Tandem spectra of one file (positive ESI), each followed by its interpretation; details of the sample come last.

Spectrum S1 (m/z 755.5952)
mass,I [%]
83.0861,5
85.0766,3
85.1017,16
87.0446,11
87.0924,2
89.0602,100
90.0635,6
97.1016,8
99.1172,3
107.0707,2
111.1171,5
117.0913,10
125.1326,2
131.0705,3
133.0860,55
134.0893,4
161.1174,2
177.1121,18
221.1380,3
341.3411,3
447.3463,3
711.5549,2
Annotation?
Tentative composition C39H83N2O11+. This ion alone may not settle the call. Estimated probability 0.56. Elutes at 6.3 min.
Peaks:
- 117.0913: C6H13O2+
- 111.1171: C8H15+
- 97.1016: C7H13+
- 87.0446: C4H7O2+
- 85.1017: C6H13+
- 83.0861: C6H11+

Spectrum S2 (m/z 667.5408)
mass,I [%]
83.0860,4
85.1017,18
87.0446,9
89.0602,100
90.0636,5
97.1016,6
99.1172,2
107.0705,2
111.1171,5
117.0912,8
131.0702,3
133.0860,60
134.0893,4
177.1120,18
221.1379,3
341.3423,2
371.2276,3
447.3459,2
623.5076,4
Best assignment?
Fragments with one fitting formula: 117.0912 C6H13O2+, 97.1016 C7H13+, 89.0602 C4H9O2+, 87.0446 C4H7O2+, 85.1017 C6H13+. Elutes at 6.3 min.

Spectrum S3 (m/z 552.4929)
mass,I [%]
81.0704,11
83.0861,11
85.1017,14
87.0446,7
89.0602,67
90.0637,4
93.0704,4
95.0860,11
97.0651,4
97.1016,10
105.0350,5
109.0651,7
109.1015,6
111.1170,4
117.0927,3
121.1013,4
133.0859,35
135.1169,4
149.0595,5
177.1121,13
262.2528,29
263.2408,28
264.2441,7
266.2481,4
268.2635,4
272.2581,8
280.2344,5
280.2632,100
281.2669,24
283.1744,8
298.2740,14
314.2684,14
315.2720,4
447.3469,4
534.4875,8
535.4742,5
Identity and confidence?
Fragments with one fitting formula: 109.1015 C8H13+, 109.0651 C7H9O+, 97.1016 C7H13+, 95.0860 C7H11+, 89.0602 C4H9O2+, 87.0446 C4H7O2+, 85.1017 C6H13+, 83.0861 C6H11+, 81.0704 C6H9+. Elutes at 6.4 min.

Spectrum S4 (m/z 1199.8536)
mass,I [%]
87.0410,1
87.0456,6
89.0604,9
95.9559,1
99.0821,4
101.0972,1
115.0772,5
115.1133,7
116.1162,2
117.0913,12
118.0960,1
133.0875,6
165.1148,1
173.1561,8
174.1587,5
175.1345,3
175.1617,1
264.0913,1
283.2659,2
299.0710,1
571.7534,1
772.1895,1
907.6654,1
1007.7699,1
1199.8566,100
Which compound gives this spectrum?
Fragments with one fitting formula: 117.0913 C6H13O2+, 89.0604 C4H9O2+. Elutes at 6.6 min.

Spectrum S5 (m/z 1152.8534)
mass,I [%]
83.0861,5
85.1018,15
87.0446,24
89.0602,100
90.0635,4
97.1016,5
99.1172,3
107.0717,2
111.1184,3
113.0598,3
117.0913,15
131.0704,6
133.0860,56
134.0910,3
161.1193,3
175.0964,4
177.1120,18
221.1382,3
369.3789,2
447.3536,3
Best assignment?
Fragments with one fitting formula: 131.0704 C6H11O3+, 117.0913 C6H13O2+, 89.0602 C4H9O2+, 87.0446 C4H7O2+, 85.1018 C6H13+. Elutes at 6.6 min.

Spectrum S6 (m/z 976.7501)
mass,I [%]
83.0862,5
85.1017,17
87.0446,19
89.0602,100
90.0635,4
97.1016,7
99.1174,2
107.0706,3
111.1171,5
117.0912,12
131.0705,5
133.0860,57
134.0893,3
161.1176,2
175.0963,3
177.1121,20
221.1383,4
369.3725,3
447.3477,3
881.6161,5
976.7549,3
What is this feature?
Fragments with one fitting formula: 131.0705 C6H11O3+, 117.0912 C6H13O2+, 97.1016 C7H13+, 89.0602 C4H9O2+, 87.0446 C4H7O2+, 85.1017 C6H13+. Elutes at 6.6 min.

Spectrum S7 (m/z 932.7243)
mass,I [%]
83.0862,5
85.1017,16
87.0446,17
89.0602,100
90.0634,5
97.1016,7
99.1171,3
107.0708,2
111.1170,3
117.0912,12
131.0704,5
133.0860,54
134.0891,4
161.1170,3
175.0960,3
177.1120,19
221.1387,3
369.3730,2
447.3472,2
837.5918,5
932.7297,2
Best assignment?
Tentative composition C48H102NO15+. Estimated probability 0.72. Elutes at 6.7 min.
Peaks:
- 932.7297: C48H102NO15+ precursor
- 131.0704: C6H11O3+
- 117.0912: C6H13O2+
- 97.1016: C7H13+
- 89.0602: C4H9O2+
- 87.0446: C4H7O2+
- 85.1017: C6H13+
- 83.0862: C6H11+

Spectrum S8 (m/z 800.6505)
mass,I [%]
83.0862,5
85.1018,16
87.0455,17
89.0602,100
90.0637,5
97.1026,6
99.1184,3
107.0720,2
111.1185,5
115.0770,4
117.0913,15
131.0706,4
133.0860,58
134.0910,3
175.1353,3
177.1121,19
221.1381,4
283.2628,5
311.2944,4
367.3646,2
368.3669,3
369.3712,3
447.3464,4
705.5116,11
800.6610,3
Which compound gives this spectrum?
Likely formula C42H86O12 ([M+NH4]+, ion C42H90NO12+). Estimated probability 0.89. Elutes at 6.7 min.
Peaks:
- 311.2944: C20H39O2+
- 283.2628: C18H35O2+
- 117.0913: C6H13O2+
- 85.1018: C6H13+
- 83.0862: C6H11+
Candidates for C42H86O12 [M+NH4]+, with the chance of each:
- CCCCCCCCCCCCCCOCC(C)OCC(C)OCC(C)OCC(C)OCC(C)OCC(C)OCCOCCOCCOCCOCCO 25%
- none of these 75%

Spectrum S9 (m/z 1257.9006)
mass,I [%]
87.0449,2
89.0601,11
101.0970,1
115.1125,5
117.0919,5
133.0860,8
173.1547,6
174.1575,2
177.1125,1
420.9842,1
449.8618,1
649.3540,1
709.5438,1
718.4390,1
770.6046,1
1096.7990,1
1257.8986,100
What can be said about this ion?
Fragments with one fitting formula: 117.0919 C6H13O2+, 115.1125 C7H15O+, 89.0601 C4H9O2+, 87.0449 C4H7O2+. Elutes at 6.7 min.

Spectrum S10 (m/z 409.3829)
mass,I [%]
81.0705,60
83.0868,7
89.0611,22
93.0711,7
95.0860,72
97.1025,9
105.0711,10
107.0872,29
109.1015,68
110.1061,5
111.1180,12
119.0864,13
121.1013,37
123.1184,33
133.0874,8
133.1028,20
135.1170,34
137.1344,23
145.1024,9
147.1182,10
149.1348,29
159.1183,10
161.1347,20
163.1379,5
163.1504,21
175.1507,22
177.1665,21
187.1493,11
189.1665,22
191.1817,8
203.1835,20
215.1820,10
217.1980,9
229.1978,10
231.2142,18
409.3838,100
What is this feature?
Composition C30H49+; not identified further. This ion alone may not settle the call. Elutes at 7.0 min.

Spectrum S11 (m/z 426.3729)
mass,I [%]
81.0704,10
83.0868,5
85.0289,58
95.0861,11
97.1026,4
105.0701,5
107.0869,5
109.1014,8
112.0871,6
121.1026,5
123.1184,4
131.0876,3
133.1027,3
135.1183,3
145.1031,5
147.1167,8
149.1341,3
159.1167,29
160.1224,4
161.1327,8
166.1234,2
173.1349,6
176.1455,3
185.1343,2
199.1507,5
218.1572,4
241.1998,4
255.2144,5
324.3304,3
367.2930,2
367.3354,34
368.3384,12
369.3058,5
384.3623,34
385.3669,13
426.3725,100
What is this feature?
Losses from the precursor: C2H2O to 384.3623. Fragments with one fitting formula: 161.1327 C12H17+, 159.1167 C12H15+, 147.1167 C11H15+, 112.0871 C5H10N3+, 109.1014 C8H13+, 105.0701 C8H9+, 95.0861 C7H11+, 85.0289 C4H5O2+, 81.0704 C6H9+. Elutes at 7.6 min.

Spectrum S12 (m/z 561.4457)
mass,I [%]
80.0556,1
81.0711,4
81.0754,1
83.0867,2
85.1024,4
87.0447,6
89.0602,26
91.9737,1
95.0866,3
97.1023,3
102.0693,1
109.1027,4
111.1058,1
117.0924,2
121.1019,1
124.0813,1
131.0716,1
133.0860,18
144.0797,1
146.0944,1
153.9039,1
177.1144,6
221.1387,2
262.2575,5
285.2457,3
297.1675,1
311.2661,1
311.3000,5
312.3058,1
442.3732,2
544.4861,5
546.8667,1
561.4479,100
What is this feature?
Fragments with one fitting formula: 121.1019 C9H13+, 89.0602 C4H9O2+, 87.0447 C4H7O2+. Elutes at 7.7 min.

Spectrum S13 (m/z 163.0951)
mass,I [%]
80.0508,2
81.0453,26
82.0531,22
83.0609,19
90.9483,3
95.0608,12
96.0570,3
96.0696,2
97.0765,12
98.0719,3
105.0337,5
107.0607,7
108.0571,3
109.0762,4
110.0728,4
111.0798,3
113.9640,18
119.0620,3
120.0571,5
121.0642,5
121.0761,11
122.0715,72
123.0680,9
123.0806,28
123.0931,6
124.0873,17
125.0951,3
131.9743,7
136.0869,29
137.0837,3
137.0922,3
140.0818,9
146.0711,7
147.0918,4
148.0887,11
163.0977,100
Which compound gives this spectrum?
Fragments with one fitting formula: 109.0762 C6H9N2+, 97.0765 C5H9N2+, 95.0608 C5H7N2+, 83.0609 C4H7N2+, 81.0453 C4H5N2+. Elutes at 7.7 min.

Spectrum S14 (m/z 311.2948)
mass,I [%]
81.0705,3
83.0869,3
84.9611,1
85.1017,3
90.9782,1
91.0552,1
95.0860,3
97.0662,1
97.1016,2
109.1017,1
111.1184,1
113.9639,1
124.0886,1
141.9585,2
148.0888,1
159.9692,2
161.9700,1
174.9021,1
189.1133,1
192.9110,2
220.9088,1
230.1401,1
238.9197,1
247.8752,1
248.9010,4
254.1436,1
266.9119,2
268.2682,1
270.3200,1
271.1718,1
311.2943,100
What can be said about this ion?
Likely formula C20H38O2 ([M+H]+, ion C20H39O2+). Elutes at 7.8 min.

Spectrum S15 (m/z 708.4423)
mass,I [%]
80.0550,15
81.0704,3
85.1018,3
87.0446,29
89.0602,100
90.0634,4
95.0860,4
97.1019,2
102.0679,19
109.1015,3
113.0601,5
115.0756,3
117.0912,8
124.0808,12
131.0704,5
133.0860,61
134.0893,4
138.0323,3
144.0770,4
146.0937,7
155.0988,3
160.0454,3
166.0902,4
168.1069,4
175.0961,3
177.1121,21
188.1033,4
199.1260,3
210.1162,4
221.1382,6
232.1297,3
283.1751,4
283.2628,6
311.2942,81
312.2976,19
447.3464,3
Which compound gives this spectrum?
Fragments with one fitting formula: 117.0912 C6H13O2+, 89.0602 C4H9O2+, 87.0446 C4H7O2+. Elutes at 7.8 min.

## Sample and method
Source given for the study: Homo sapiens
Mass spectrometer: Q Exactive
Preparation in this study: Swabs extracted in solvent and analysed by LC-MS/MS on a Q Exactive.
Run details: area: driver; material: car surface swab
Title: MS Group 3 through 3
Tags: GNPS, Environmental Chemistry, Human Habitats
